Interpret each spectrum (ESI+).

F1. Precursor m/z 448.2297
**top, above 50% of base peak** 133.0642 [C9H9O+]; 279.1203 [C15H19O5+]; 297.1319 [C15H21O6+]
**high, 20-50%** 343.0151; 344.0180
**mid, 5-20%** 122.0534; 147.0677; 155.0675; 241.1084; 410.2674; 432.0888
**low, below 5%** 432.1022
Assignment: Ion C24H34NO7+, likely [M+NH4]+ of C24H30O7; structure open. Estimated probability 0.86. It comes off at 19.7 min.

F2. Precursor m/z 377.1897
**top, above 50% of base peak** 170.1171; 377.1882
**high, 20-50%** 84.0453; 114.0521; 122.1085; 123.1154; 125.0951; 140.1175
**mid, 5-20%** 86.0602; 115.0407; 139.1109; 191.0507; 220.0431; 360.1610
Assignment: Low-mass fragments fit 140.1175 C7H14N3+, 86.0602 C4H8NO+, 84.0453 C4H6NO+. Commonly read as 84.0453 (glutamate or glutamine fragment), though other structures fit. It comes off at 20.3 min.

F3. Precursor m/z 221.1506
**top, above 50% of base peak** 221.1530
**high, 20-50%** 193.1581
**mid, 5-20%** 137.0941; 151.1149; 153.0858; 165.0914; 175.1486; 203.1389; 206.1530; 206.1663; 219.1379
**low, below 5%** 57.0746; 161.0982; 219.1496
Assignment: Ion formula C14H21O2+; adduct and structure open. A better scan would help confirm this. It comes off at 20.3 min.

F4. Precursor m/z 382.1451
**top, above 50% of base peak** 213.0355 [C7H10NaO6+]; 335.1470; 382.1465 [C16H25NNaO8+ (precursor)]
**low, below 5%** 168.0349; 337.1243 [C15H22NaO7+ loss of CH3NO]
Assignment: Ion formula probably C16H25NNaO8+. Estimated probability 0.64. It comes off at 20.3 min.

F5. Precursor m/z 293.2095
**top, above 50% of base peak** 275.2020 [C18H27O2+ loss of H2O]; 293.2109 [C18H29O3+ (precursor)]
**high, 20-50%** 257.1868
**mid, 5-20%** 169.1025; 171.1007 [C9H15O3+]; 205.1466; 229.2027; 239.1809; 247.0556
**low, below 5%** 145.0987; 163.1096; 163.1516; 187.1108; 247.2044 [C17H27O+ loss of CH2O2]
Assignment: Ion C18H29O3+, likely [M+H]+ of C18H28O3; structure open. Estimated probability 0.82. It comes off at 19.6 min.

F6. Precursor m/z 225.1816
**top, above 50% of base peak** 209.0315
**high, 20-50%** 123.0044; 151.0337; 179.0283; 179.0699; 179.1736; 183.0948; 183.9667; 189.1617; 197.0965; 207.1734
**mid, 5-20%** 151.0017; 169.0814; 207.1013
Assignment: Ion formula probably C14H25O2+. The call may need more than this one scan. It comes off at 20.3 min.

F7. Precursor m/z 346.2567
**top, above 50% of base peak** 293.2088 [C18H29O3+ loss of 2 H2O + NH3]
**high, 20-50%** 275.1987 [C18H27O2+ loss of H9NO3]
**mid, 5-20%** 171.0963; 213.1099; 257.1869; 265.2158 [C17H29O2+ loss of CH7NO3]; 271.1482; 310.1639; 311.2128; 329.1874
**low, below 5%** 137.0919; 247.1995; 328.2018; 328.2534
Assignment: Ion formula probably C18H36NO5+. Estimated probability 0.85. It comes off at 19.8 min.

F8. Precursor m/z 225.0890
**top, above 50% of base peak** 197.0945 [C14H13O+ loss of CO]; 225.0908 [C15H13O2+ (precursor)]
**mid, 5-20%** 165.0685 [C13H9+ loss of C2H4O2]
**low, below 5%** 209.0298
Assignment: [M+H-H2O]+ of C15H14O3; best candidate, uncertain: methyl 2-hydroxy-2,2-diphenylacetate, COC(=O)C(O)(c1ccccc1)c1ccccc1. Estimated probability 0.68. It comes off at 20.0 min.
Ranked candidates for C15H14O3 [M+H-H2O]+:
68% methyl 2-hydroxy-2,2-diphenylacetate, COC(=O)C(O)(c1ccccc1)c1ccccc1
32% something else

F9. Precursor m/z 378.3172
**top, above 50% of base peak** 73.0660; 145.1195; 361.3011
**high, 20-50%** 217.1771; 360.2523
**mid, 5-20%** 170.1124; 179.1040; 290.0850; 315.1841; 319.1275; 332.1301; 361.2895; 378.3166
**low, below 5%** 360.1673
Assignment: Ion formula probably C20H44NO5+. A better scan would help confirm this. Some main peaks are unassigned, so the spectrum may be mixed. It comes off at 20.2 min.

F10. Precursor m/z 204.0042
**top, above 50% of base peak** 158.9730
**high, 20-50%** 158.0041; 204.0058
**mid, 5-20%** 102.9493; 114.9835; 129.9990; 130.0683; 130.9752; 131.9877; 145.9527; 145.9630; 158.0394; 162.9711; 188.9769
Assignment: Reads as inorganic or metal-containing ion. Estimated probability 0.80. It comes off at 20.4 min.

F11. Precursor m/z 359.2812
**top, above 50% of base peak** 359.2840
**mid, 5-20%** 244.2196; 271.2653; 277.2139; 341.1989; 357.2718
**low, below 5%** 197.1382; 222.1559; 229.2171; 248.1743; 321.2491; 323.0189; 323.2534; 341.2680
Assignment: Not annotated. It comes off at 19.5 min.

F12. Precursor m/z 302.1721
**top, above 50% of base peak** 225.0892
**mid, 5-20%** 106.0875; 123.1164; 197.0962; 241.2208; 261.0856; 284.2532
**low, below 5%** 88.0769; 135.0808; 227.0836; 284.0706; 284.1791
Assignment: Formula candidates: C18H24NO3+ (41% of fragment height). If right, neutral C18H23NO3, [M+H]+. Assuming C18H24NO3+: fragments: 225.0892 C15H13O2+, 197.0962 C14H13O+, 123.1164 C9H15+. It comes off at 20.1 min.

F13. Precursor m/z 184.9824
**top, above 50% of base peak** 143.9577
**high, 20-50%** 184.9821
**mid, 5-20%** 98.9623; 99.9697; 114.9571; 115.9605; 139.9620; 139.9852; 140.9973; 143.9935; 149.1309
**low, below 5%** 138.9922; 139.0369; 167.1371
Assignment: Reads as inorganic or metal-containing ion. Estimated probability 0.80. It comes off at 20.3 min.

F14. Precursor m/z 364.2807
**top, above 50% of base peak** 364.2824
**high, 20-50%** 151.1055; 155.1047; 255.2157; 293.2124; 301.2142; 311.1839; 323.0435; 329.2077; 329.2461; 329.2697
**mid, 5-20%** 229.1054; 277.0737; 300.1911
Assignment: Ion formula probably C22H38NO3+. It comes off at 20.1 min.

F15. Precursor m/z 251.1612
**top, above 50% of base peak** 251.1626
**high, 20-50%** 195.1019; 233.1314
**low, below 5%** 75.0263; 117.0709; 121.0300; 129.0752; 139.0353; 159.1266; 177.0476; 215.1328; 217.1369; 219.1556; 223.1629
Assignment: Ion formula probably C15H23O3+. A better scan would help confirm this. It comes off at 19.7 min.

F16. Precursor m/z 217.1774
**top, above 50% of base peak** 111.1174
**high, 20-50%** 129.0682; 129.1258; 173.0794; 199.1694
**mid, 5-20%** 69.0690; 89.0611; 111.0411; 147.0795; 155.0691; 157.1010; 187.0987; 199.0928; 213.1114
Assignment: Ion formula probably C12H25O3+. This ion alone may not settle the call. It comes off at 20.3 min.

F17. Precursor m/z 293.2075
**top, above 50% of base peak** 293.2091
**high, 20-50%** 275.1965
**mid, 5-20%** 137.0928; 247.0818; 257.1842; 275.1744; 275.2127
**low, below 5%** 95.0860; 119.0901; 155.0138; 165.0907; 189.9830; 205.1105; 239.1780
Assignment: Ion formula probably C18H29O3+. It comes off at 20.1 min.

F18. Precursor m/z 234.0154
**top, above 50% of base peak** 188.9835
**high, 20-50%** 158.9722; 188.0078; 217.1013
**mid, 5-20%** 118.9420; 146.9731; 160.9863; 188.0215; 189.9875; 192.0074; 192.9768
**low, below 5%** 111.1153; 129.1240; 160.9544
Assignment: Reads as inorganic or metal-containing ion. Estimated probability 0.80. It comes off at 20.2 min.

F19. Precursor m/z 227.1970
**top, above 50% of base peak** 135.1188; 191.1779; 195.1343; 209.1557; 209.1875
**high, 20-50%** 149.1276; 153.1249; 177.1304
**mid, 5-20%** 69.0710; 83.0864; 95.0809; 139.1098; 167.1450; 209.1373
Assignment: Losses from the precursor: H2O to 209.1875, 2 H2O to 191.1779. It comes off at 19.6 min.

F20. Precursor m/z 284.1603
**top, above 50% of base peak** 239.1054 [C16H15O2+ loss of C2H7N]
**high, 20-50%** 161.0609; 284.1576
**mid, 5-20%** 221.0899; 239.1312 [C16H17NO+•]
Assignment: Ion formula probably C18H22NO2+. A better scan would help confirm this. Estimated probability 0.51. It comes off at 20.1 min.
Ranked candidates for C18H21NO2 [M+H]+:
17% CN(C)CCc1cccc2c1CCc1ccc(O)c(O)c1-2
8% 9-(dimethylamino)-8-ethyl-9,10-dihydrophenanthrene-3,4-diol, CCc1cccc2c1C(N(C)C)Cc1ccc(O)c(O)c1-2
75% something else

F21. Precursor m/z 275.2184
**top, above 50% of base peak** 257.2119 [C15H29O3+ loss of H2O]
**high, 20-50%** 183.1726
**mid, 5-20%** 57.0714; 95.0852 [C7H11+]; 158.9703; 160.9880; 186.9965; 187.0242; 188.9837; 201.1823; 229.0148; 229.1229; 229.2099; 234.0174
Assignment: Tentatively the lipid MG 12:0 (C15H30O4, [M+H]+). Estimated probability 0.58. It comes off at 20.4 min.

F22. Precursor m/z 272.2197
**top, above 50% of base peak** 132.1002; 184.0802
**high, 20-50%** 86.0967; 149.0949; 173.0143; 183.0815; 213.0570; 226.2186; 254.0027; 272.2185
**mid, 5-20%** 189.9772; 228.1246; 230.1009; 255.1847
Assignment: Ion C15H30NO3+, likely [M+H]+ of C15H29NO3; structure open. It comes off at 19.7 min.

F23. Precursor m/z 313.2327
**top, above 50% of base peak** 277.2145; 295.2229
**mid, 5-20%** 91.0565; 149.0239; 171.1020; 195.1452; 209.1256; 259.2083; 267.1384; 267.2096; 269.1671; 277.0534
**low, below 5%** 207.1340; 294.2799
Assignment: Ion formula probably C18H33O4+. A better scan would help confirm this. It comes off at 20.1 min.

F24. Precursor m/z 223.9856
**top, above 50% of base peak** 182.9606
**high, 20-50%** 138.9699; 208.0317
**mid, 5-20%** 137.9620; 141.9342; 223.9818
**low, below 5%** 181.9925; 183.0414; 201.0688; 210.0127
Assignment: Reads as inorganic or metal-containing ion. Estimated probability 0.80. It comes off at 20.2 min.

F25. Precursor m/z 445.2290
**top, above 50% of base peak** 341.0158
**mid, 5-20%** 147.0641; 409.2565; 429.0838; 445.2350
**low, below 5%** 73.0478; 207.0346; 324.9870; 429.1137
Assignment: Reads as siloxane background ion. Estimated probability 0.95. It comes off at 19.7 min.

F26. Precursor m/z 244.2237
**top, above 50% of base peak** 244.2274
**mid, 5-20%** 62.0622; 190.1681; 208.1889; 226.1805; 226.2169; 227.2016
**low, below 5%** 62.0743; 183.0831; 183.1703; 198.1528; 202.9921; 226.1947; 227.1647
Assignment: [M+H]+ of C14H29NO2; a weak lead is N-lauroylethanolamine, CCCCCCCCCCCC(=O)NCCO or something close to it. It comes off at 19.5 min.

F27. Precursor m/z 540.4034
**top, above 50% of base peak** 157.1211 [C9H17O2+]; 215.1609
**high, 20-50%** 57.0353; 99.0808 [C6H11O+]; 523.3829 [C27H55O9+ loss of NH3]
**mid, 5-20%** 101.0931; 117.0861; 175.1329 [C9H19O3+]; 302.1506; 540.3975
Assignment: Ion C27H58NO9+, likely [M+NH4]+ of C27H54O9; structure open. A better scan would help confirm this. Estimated probability 0.72. It comes off at 20.2 min.
Ranked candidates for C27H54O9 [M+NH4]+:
6% C=CCOCC(C)OCC(C)OCC(C)OCC(C)OCC(C)OCC(C)OCC(C)OCC(C)O (in silico)
6% C=CCOC(C)COC(C)COC(C)COC(C)COC(C)COC(C)COC(C)COC(C)CO (in silico)
88% something else

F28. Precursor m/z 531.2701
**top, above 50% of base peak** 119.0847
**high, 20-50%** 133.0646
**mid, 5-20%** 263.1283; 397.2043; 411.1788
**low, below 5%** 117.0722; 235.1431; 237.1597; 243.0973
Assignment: Low-mass fragments fit 119.0847 C9H11+. Formula candidates: C25H43N2O8S+ (92% of fragment height). It comes off at 20.0 min.

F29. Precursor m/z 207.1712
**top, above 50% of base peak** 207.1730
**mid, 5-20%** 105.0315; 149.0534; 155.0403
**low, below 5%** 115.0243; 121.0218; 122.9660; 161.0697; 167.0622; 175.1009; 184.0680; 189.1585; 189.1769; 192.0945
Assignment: Ion formula probably C14H23O+. A better scan would help confirm this. It comes off at 19.6 min.

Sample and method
Sample origin: Aspergillus sydowii
Mass spectrometer: TripleTOF 5600
Strain: EXF-12860
Treatment: 5.13 M NaCl
Time: 4 days
Method: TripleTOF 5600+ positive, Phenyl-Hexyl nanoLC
Material: culture supernatant
Study: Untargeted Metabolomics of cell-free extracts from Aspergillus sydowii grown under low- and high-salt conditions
